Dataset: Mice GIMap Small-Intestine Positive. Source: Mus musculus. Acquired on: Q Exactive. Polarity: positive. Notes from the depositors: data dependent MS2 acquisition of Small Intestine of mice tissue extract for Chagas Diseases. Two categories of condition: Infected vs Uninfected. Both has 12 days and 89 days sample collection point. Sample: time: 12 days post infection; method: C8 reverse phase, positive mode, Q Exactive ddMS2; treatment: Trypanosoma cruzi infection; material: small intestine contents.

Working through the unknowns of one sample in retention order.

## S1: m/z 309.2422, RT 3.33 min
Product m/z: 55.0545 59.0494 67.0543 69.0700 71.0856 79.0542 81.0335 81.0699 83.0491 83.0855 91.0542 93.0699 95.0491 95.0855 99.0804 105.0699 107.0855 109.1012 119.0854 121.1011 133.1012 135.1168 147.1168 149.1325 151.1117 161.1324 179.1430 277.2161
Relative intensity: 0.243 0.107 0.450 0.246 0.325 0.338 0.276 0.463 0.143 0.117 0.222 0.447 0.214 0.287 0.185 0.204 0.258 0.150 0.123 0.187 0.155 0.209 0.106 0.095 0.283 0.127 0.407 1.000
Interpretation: Tentatively the lipid FA 18:3;O methyl ester (C19H32O3, [M+H]+).

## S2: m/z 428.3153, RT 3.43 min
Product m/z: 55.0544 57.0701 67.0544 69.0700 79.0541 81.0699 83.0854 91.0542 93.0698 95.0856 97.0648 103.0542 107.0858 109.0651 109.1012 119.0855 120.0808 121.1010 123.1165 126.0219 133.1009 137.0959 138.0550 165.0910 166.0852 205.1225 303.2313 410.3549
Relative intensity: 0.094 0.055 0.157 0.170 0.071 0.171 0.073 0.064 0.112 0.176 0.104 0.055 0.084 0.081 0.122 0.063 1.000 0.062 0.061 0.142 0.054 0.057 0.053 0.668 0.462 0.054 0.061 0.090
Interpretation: Tentatively the lipid FA 18:2 amide of phenylalanine (C27H41NO3, [M+H]+).

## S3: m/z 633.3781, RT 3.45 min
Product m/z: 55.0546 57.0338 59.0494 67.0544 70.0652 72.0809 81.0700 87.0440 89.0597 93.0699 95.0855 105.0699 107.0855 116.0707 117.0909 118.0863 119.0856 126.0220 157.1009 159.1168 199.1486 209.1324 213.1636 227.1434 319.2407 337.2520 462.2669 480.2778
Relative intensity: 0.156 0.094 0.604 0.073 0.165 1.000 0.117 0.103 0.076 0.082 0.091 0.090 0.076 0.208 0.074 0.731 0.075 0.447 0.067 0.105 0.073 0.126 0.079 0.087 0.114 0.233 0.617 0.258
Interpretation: Tentative composition C31H57N2O9S+.

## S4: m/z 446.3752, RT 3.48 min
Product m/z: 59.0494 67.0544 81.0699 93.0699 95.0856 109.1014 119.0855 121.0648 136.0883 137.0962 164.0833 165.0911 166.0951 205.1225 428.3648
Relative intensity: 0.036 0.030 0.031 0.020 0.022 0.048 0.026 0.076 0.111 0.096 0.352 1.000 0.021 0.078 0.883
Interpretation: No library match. Tentative formulas, best first: C27H48N3O2+, score 0.55. If right, neutral C27H47N3O2, [M+H]+. Mass differences fit H2O to 428.3648. By mass alone: 165.0911 C10H13O2+, 137.0962 C9H13O+, 121.0648 C8H9O+.

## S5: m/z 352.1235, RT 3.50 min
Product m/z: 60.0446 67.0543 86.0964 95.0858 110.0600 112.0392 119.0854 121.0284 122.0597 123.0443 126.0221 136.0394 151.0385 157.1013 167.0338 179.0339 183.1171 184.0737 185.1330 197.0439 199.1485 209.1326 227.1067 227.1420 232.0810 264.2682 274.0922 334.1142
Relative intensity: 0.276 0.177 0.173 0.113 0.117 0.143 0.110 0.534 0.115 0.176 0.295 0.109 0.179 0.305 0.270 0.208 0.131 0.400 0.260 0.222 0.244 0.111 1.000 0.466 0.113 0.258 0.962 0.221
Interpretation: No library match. Formula: undetermined. Mass differences fit H2O to 334.1142. By mass alone: 123.0443 C7H7O2+, 67.0543 C5H7+, 60.0446 C2H6NO+.

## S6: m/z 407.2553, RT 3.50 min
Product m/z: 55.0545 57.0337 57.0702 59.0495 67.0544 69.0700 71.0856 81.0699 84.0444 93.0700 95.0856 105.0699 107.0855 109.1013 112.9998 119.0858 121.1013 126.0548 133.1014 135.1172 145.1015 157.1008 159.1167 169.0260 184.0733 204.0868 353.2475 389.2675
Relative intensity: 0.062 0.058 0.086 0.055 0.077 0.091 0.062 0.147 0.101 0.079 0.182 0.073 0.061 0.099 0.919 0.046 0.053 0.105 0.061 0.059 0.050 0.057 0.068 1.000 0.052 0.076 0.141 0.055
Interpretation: Tentative composition C20H40O6P+. Possibly formed in the source.

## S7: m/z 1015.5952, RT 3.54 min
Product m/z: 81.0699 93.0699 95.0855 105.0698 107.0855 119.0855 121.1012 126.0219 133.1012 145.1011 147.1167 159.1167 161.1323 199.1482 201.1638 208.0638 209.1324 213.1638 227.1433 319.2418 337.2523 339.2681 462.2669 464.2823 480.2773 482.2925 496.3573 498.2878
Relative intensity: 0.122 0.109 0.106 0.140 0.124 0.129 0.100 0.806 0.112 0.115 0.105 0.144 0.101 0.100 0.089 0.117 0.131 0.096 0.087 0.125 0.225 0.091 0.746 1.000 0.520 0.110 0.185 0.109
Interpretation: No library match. Formula: undetermined. By mass alone: 159.1167 C12H15+, 119.0855 C9H11+, 105.0698 C8H9+.

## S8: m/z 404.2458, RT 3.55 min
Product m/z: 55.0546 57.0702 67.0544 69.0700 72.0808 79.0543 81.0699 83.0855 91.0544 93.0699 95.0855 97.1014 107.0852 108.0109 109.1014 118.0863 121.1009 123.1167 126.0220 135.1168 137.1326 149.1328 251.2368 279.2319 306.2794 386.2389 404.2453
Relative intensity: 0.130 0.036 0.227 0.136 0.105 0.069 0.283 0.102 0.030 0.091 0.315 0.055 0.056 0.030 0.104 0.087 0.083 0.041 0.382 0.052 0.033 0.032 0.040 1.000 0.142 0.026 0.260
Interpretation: Tentatively the lipid FA 18:2;O amide of taurine (C20H37NO5S, [M+H]+).

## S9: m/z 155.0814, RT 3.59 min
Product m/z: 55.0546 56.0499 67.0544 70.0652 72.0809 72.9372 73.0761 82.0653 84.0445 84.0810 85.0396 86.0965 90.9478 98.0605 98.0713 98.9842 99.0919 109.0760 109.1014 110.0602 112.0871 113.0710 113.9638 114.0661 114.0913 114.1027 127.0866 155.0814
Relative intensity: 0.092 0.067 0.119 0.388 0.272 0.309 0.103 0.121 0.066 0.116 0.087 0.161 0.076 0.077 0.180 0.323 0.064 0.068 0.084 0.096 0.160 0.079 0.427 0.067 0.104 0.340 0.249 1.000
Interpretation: Ion formula C7H11N2O2+; adduct and structure open.

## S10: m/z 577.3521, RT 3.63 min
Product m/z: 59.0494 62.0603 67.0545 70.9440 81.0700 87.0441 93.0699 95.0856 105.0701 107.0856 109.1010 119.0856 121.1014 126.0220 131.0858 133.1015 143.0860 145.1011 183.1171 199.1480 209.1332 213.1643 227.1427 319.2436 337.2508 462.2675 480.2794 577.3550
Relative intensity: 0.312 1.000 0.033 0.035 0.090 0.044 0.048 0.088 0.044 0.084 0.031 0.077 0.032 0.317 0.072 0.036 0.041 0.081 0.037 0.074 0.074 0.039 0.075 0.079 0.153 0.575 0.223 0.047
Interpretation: Tentative composition C28H53N2O8S+.
Candidates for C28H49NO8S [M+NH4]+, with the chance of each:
CC(CCC(=O)NCCS(=O)(=O)O)C1CCC2C3C(O)CC4CC(OCCO)CCC4(C)C3CC(O)C12C (in silico): 12%
something else: 88%

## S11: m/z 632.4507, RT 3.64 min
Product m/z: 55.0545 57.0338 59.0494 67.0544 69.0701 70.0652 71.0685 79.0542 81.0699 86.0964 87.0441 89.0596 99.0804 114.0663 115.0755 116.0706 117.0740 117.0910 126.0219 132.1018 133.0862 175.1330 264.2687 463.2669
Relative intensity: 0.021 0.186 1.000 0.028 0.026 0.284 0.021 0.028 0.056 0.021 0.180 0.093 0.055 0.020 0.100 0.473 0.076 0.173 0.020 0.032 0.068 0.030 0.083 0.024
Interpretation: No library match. Tentative formulas, best first: C37H62NO7+, score 0.47. By mass alone: 116.0706 C5H10NO2+, 70.0652 C4H8N+, 59.0494 C3H7O+. Often a marker: 70.0652 (proline immonium); isomers are possible.

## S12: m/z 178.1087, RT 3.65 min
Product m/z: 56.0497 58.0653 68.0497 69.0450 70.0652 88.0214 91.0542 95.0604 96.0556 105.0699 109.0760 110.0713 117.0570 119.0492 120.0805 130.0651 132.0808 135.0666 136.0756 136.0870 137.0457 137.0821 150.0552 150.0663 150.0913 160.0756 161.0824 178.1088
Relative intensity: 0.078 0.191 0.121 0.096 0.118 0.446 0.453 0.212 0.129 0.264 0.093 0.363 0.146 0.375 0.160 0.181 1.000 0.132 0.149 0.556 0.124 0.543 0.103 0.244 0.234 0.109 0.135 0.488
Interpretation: Ion formula C8H12N5+; adduct and structure open.

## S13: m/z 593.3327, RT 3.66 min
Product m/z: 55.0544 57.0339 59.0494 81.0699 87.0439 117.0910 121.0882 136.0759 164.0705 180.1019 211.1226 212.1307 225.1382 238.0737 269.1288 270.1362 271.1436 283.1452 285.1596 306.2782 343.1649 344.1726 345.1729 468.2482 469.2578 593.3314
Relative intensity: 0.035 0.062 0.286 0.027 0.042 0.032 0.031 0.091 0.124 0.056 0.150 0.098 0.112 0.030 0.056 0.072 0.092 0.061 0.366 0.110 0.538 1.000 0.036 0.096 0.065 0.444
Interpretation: Likely formula C33H44N4O6 ([M+H]+, ion C33H45N4O6+).
Candidates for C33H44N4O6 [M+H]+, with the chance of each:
CCC1=C(C)C(CC2=NC(=Cc3[nH]c(CC4NC(=O)C(C)C4CC)c(C)c3CCC(=O)O)C(CCC(=O)O)=C2C)NC1=O (in silico): 17%
something else: 83%

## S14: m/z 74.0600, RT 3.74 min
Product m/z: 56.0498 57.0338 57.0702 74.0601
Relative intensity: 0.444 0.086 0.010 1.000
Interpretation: [M+H]+ of C3H7NO; best candidate, uncertain: Aminoacetone, CC(=O)CN.
Candidates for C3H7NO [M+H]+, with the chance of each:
Aminoacetone, CC(=O)CN: 52%
something else: 48%

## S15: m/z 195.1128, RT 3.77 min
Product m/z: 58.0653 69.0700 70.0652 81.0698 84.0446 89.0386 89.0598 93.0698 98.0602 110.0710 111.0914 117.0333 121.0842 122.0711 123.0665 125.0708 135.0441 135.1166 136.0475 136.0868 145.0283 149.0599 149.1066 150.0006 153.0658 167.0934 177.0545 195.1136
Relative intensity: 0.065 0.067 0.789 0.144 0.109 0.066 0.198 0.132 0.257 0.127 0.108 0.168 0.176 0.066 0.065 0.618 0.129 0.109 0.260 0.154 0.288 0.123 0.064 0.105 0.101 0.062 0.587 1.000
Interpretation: [M+H]+ of C10H14N2O2; a weak lead is O=C1C2CCCN2C(=O)C2CCCN12 or something close to it.
Candidates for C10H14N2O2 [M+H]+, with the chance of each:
O=C1C2CCCN2C(=O)C2CCCN12: 54%
C=CCC1NC(=O)C2CCCN2C1=O: 5%
3,6-bis(prop-2-enyl)piperazine-2,5-dione, C=CCC1NC(=O)C(CC=C)NC1=O: 4%
something else: 37%

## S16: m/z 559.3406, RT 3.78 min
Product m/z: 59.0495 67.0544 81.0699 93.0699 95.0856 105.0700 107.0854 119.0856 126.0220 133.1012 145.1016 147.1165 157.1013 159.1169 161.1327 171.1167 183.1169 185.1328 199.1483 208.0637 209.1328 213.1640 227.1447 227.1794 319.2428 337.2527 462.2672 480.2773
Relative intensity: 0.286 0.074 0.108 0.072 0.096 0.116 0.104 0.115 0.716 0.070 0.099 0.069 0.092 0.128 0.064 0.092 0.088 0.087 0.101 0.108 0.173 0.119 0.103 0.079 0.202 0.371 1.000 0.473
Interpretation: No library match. Formula: undetermined. By mass alone: 159.1169 C12H15+, 105.0700 C8H9+, 59.0495 C3H7O+.

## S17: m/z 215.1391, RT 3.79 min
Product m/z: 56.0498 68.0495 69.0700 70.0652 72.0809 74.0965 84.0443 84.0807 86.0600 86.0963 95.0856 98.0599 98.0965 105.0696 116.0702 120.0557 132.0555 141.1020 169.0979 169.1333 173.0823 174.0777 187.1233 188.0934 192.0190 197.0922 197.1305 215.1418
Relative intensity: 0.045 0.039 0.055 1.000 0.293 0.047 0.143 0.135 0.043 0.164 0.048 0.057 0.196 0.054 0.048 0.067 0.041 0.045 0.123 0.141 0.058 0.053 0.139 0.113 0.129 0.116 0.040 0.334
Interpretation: Likely formula C10H18N2O3 ([M+H]+, ion C10H19N2O3+). Likely class: Carboxylic acids and derivatives.

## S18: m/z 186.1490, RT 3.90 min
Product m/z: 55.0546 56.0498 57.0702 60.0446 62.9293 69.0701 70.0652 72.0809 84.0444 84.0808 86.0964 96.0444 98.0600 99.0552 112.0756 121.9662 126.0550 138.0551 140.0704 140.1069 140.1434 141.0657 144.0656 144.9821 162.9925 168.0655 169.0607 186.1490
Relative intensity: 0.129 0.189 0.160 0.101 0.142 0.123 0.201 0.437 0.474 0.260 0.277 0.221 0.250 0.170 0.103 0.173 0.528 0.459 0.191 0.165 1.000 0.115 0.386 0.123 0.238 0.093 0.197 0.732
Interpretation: Likely formula C10H19NO2 ([M+H]+, ion C10H20NO2+).
Candidates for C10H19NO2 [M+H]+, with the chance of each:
3-methyl-2-(pent-4-enylamino)butanoic acid, C=CCCCNC(C(=O)O)C(C)C: 6%
2-(cyclopentylamino)-3-methylbutanoic acid, CC(C)C(NC1CCCC1)C(=O)O: 5%
3-methyl-2-(3-methylbut-2-enylamino)butanoic acid, CC(C)=CCNC(C(=O)O)C(C)C: 4%
something else: 85%

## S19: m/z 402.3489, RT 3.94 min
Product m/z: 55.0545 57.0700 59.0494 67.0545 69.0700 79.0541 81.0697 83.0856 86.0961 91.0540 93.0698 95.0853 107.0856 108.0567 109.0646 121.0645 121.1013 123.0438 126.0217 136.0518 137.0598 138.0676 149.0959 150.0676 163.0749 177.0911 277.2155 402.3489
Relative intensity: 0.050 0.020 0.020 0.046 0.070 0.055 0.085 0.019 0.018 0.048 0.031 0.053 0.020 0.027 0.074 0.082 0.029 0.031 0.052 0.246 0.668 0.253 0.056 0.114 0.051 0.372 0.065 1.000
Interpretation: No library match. Formula: undetermined. By mass alone: 137.0598 C8H9O2+, 121.0645 C8H9O+, 81.0697 C6H9+.
